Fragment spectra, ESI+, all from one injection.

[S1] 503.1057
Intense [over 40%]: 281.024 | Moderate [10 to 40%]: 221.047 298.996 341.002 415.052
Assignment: Likely siloxane background ion. A better scan would help confirm this. (p = 0.93). RT 3342 s.

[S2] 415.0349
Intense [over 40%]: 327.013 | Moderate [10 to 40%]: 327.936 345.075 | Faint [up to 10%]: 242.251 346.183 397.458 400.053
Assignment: Likely inorganic or metal-containing ion. A better scan would help confirm this. (p = 0.78). RT 3343 s.

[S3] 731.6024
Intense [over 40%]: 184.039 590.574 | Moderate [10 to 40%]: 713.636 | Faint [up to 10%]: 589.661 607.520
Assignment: Ion formula probably C41H84N2O6P+. RT 3355 s.

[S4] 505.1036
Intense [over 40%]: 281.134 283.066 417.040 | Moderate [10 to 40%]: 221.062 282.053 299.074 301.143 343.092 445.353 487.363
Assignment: Likely siloxane background ion. A better scan would help confirm this. (p = 0.93). RT 3356 s.

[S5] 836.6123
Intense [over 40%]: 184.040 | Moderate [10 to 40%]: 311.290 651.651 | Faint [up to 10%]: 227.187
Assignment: Ion formula probably C48H87NO8P+. (p = 0.64). RT 3359 s.
Peak formulas, by exact mass: m/z 184.040 C11H6NO2+

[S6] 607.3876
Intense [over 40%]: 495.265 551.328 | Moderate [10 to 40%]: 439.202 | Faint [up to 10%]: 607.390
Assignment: C38H56O4P+; most likely C38H55O4P as [M+H]+. No structure assigned. (p = 0.86). RT 3361 s.
Possible structures for C38H55O4P [M+H]+ (probability): CC(C)(C)c1ccc(OP(=O)(Oc2ccc(C(C)(C)C)cc2C(C)(C)C)Oc2ccc(C(C)(C)C)cc2C(C)(C)C)cc1 (in silico), p=0.16; (2-tert-butylphenyl) bis(2,4-ditert-butylphenyl) phosphate, CC(C)(C)c1ccc(OP(=O)(Oc2ccccc2C(C)(C)C)Oc2ccc(C(C)(C)C)cc2C(C)(C)C)c(C(C)(C)C)c1, p=0.04; other, p=0.80
Peak formulas, by exact mass: m/z 439.202 C26H32O4P+; m/z 495.265 C30H40O4P+; m/z 551.328 C34H48O4P+; m/z 607.390 C38H56O4P+ precursor

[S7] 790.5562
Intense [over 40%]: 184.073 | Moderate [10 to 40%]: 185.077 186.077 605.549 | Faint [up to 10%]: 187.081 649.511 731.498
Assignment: C42H81NO10P+; most likely C42H80NO10P as [M+H]+. No structure assigned. Likely class: Glycerophospholipids. A better scan would help confirm this. (p = 0.87). RT 3368 s.
Peak formulas, by exact mass: m/z 184.073 C5H15NO4P+; m/z 605.549 C39H73O4+

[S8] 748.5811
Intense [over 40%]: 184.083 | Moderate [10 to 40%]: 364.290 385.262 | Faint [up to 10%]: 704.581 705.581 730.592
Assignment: Ion formula probably C41H83NO8P+. A better scan would help confirm this. RT 3381 s.

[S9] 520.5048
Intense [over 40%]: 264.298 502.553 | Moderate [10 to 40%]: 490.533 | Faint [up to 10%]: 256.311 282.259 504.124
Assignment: Composition C34H66NO2+; not identified further. A better scan would help confirm this. Some main peaks are unassigned, so the spectrum may be mixed. RT 3385 s.

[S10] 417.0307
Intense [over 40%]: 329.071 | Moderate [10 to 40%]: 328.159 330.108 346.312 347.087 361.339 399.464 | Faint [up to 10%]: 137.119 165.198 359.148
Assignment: Likely inorganic or metal-containing ion. A better scan would help confirm this. (p = 0.77). RT 3390 s.

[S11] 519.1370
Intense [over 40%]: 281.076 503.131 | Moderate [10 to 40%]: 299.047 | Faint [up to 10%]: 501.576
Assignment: Likely siloxane background ion. A better scan would help confirm this. (p = 0.93). RT 3394 s.

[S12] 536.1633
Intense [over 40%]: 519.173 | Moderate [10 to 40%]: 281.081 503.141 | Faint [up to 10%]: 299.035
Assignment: Likely siloxane background ion. A better scan would help confirm this. (p = 0.93). RT 3400 s.

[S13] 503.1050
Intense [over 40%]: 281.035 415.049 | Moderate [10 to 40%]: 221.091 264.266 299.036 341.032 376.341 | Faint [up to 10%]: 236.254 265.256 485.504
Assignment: Likely siloxane background ion. A better scan would help confirm this. (p = 0.93). RT 3403 s.

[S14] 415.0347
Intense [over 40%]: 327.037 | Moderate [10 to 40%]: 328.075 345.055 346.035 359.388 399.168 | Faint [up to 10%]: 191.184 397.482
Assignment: Likely inorganic or metal-containing ion. A better scan would help confirm this. (p = 0.78). RT 3404 s.

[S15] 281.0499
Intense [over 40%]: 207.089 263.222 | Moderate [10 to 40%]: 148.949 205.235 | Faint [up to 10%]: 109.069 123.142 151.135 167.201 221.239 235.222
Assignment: Ion formula probably C13H14ClN2OS+. A better scan would help confirm this. RT 3408 s.

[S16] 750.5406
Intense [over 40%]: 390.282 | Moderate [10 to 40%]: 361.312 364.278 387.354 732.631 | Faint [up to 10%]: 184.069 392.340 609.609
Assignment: Ion formula probably C43H77NO7P+. A better scan would help confirm this. RT 3416 s.

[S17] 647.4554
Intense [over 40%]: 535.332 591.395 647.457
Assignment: [M+H]+ of C42H63O3P; best candidate, uncertain: Irgafos 168, CC(C)(C)c1ccc(OP(Oc2ccc(C(C)(C)C)cc2C(C)(C)C)Oc2ccc(C(C)(C)C)cc2C(C)(C)C)c(C(C)(C)C)c1. Likely class: Benzene and substituted derivatives. (p = 0.51). RT 3440 s.
Possible structures for C42H63O3P [M+H]+ (probability): Irgafos 168, CC(C)(C)c1ccc(OP(Oc2ccc(C(C)(C)C)cc2C(C)(C)C)Oc2ccc(C(C)(C)C)cc2C(C)(C)C)c(C(C)(C)C)c1, p=0.51; tris(3,5-ditert-butylphenyl) phosphite, CC(C)(C)c1cc(OP(Oc2cc(C(C)(C)C)cc(C(C)(C)C)c2)Oc2cc(C(C)(C)C)cc(C(C)(C)C)c2)cc(C(C)(C)C)c1, p=0.04; tris(2,6-ditert-butylphenyl) phosphite, CC(C)(C)c1cccc(C(C)(C)C)c1OP(Oc1c(C(C)(C)C)cccc1C(C)(C)C)Oc1c(C(C)(C)C)cccc1C(C)(C)C, p=0.04; other, p=0.41
Peak formulas, by exact mass: m/z 535.332 C34H48O3P+; m/z 591.395 C38H56O3P+; m/z 647.457 C42H64O3P+ precursor

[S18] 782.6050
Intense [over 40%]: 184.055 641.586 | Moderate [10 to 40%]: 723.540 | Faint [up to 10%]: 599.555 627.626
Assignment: Ion formula probably C45H85NO7P+. A better scan would help confirm this. Some main peaks are unassigned, so the spectrum may be mixed. RT 3449 s.

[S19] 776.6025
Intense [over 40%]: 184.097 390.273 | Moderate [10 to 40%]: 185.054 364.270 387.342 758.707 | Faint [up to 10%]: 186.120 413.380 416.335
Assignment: Ion formula probably C46H82NO8+. RT 3451 s.
Peak formulas, by exact mass: m/z 184.097 C9H14NO3+; m/z 364.270 C18H38NO6+; m/z 416.335 C23H46NO5+

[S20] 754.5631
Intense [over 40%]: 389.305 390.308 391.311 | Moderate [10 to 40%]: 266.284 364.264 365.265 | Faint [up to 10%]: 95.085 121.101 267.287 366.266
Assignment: Low-mass fragments fit 121.101 C9H13+, 95.085 C7H11+. No confident formula. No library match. RT 3475 s.

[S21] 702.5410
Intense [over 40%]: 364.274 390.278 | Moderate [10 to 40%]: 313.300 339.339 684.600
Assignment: Ion formula probably C39H77NO7P+. A better scan would help confirm this. RT 3485 s.

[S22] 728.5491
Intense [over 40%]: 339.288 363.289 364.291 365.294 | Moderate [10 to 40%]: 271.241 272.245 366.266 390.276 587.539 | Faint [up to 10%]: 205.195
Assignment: No confident formula. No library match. RT 3495 s.

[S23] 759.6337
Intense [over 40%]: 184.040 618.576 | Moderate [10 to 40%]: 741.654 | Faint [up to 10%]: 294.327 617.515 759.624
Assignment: Ion formula probably C43H88N2O6P+. A better scan would help confirm this. RT 3498 s.

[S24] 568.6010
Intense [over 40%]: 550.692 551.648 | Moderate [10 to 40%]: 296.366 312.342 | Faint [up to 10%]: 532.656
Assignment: Ion formula probably C37H78NO2+. RT 3504 s.

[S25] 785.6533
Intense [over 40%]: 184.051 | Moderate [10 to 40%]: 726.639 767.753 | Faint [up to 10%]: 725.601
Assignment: Probably SM 40:2;O2, C45H89N2O6P, as [M+H]+. A better scan would help confirm this. (p = 0.72). RT 3507 s.

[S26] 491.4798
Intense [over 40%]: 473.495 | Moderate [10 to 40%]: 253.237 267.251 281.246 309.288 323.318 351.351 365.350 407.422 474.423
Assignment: Ion formula probably C33H63O2+. A better scan would help confirm this. Some main peaks are unassigned, so the spectrum may be mixed. RT 3509 s.

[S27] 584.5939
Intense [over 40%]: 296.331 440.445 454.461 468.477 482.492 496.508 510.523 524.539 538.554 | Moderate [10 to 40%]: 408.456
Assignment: Ion formula probably C37H78NO3+. (p = 0.64). RT 3510 s.
Peak formulas, by exact mass: m/z 296.331 C20H42N+; m/z 408.456 C28H58N+; m/z 440.445 C28H58NO2+; m/z 454.461 C29H60NO2+; m/z 468.477 C30H62NO2+; m/z 482.492 C31H64NO2+; m/z 496.508 C32H66NO2+; m/z 510.523 C33H68NO2+; m/z 524.539 C34H70NO2+; m/z 538.554 C35H72NO2+

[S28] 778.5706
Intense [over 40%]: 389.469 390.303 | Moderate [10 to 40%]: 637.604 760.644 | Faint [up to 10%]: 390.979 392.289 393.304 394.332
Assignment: Tentatively the lipid PE 40:4 (C45H82NO8P, [M+H-H2O]+). (p = 0.51). RT 3521 s.
Peak formulas, by exact mass: m/z 394.332 C24H44NO3+

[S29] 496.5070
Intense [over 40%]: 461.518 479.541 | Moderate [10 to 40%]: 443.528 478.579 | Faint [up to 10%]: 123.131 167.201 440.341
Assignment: Ion formula probably C32H66NO2+. A better scan would help confirm this. RT 3528 s.

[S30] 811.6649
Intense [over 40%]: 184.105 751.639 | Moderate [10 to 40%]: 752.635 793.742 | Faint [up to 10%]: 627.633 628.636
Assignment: Ion formula probably C47H92N2O6P+. A better scan would help confirm this. Some main peaks are unassigned, so the spectrum may be mixed. RT 3530 s.

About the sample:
Species: Homo sapiens
Acquired on: LTQ Orbitrap Velos
Sample metadata: method: lipidomics, positive mode, HSS T3 column, LTQ Orbitrap Velos; material: primary human microvascular endothelial cells; extract: MPLEx chloroform phase (lipids); time: 0 h; treatment: icMERS-CoV infection
Project: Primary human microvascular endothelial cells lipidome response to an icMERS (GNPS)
Keywords: omics, lipidomics, MERS-CoV
